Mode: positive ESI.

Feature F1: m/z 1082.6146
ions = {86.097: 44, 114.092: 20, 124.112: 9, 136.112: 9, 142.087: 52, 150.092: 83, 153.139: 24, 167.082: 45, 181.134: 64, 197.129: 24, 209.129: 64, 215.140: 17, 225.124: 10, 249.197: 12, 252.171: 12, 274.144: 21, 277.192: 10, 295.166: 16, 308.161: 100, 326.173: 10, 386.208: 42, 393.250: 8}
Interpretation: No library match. No confident formula. Small ions: 167.082 C8H11N2O2+, 153.139 C9H17N2+, 150.092 C9H12NO+, 142.087 C7H12NO2+, 136.112 C9H14N+, 124.112 C8H14N+, 114.092 C6H12NO+, 86.097 C5H12N+. Often a marker: 86.097 (leucine or isoleucine immonium); isomers are possible. Retention time: 591 s.

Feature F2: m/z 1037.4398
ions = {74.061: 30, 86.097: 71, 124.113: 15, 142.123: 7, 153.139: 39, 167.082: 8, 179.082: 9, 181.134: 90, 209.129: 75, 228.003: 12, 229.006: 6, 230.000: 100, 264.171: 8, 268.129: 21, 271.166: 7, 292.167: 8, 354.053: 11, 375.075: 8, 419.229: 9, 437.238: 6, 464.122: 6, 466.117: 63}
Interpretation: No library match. No confident formula. Small ions: 167.082 C8H11N2O2+, 153.139 C9H17N2+, 142.123 C8H16NO+, 124.113 C8H14N+, 86.097 C5H12N+, 74.061 C3H8NO+. Often a marker: 86.097 (leucine or isoleucine immonium); isomers are possible. Retention time: 592 s.

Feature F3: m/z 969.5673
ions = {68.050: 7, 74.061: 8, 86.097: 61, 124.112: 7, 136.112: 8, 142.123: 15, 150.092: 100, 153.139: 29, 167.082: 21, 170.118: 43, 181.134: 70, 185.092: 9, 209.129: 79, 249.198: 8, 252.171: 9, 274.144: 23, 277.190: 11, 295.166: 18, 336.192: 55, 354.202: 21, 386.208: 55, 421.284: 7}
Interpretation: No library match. No confident formula. Small ions: 170.118 C9H16NO2+, 167.082 C8H11N2O2+, 153.139 C9H17N2+, 150.092 C9H12NO+, 142.123 C8H16NO+, 136.112 C9H14N+, 124.112 C8H14N+, 86.097 C5H12N+, 74.061 C3H8NO+. Often a marker: 86.097 (leucine or isoleucine immonium); isomers are possible. Retention time: 588 s.

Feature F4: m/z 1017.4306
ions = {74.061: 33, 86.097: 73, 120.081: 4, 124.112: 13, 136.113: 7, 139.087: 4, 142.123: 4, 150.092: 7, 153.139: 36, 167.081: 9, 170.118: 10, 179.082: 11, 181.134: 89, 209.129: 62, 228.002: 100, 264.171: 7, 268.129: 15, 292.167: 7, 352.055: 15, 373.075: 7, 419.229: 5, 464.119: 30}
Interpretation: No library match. No confident formula. Small ions: 170.118 C9H16NO2+, 153.139 C9H17N2+, 150.092 C9H12NO+, 136.113 C9H14N+, 124.112 C8H14N+, 86.097 C5H12N+, 74.061 C3H8NO+. Often a marker: 86.097 (leucine or isoleucine immonium); isomers are possible. Retention time: 591 s.

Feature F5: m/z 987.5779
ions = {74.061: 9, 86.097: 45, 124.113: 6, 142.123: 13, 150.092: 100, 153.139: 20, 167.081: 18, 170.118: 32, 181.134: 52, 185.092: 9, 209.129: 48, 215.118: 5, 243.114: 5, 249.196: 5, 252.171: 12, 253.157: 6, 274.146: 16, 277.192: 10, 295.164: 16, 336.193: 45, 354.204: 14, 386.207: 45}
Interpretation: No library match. No confident formula. Small ions: 153.139 C9H17N2+, 150.092 C9H12NO+, 142.123 C8H16NO+, 124.113 C8H14N+, 86.097 C5H12N+, 74.061 C3H8NO+. Often a marker: 86.097 (leucine or isoleucine immonium); isomers are possible. Retention time: 587 s.

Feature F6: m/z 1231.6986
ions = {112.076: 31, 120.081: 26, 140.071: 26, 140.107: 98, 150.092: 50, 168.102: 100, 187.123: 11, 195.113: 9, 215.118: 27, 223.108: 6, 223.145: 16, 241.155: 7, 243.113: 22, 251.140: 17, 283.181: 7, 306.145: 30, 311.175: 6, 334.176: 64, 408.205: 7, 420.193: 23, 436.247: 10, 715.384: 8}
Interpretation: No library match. No confident formula. Small ions: 150.092 C9H12NO+, 140.107 C8H14NO+, 140.071 C7H10NO2+, 120.081 C8H10N+, 112.076 C6H10NO+. Often a marker: 120.081 (phenylalanine immonium); isomers are possible. Retention time: 589 s.

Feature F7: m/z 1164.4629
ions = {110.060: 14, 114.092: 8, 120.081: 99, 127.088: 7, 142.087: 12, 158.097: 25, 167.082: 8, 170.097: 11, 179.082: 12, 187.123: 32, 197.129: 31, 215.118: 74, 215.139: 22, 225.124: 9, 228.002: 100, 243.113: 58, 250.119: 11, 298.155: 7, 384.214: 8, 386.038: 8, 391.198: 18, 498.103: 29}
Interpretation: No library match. No confident formula. Small ions: 170.097 C12H12N+, 167.082 C8H11N2O2+, 158.097 C11H12N+, 142.087 C7H12NO2+, 127.088 C6H11N2O+, 120.081 C8H10N+, 114.092 C6H12NO+, 110.060 C6H8NO+. Often a marker: 120.081 (phenylalanine immonium); isomers are possible. Retention time: 590 s.

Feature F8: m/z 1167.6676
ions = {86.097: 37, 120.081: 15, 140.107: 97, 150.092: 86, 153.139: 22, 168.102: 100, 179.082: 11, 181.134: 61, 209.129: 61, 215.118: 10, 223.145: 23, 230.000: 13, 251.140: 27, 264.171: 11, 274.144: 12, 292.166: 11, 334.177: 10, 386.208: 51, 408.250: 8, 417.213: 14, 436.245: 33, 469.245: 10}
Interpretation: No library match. No confident formula. Small ions: 153.139 C9H17N2+, 150.092 C9H12NO+, 140.107 C8H14NO+, 120.081 C8H10N+, 86.097 C5H12N+. Often a marker: 86.097 (leucine or isoleucine immonium); isomers are possible. Retention time: 590 s.

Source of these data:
MS platform: Q Exactive HF
Study design: Method validation of native metabolomics, where chymotrypsin is infused post-column to detect protein-small molecule binding. Runs include a cyanobacterial crude extract, blanks, QC and standards or purified compounds tested for binding.
Preparation in this study: Methanol extract or standards injected on Kinetex C18 micro-flow column (150x1 mm) with water/acetonitrile 0.1% formic acid gradient; post-column ammonium acetate make-up and chymotrypsin infusion; Q Exactive HF, positive mode.
Run details: run type: standard
Dataset: Native Metabolomics - Chymotrypsin Binding Validation Experiments
Accession: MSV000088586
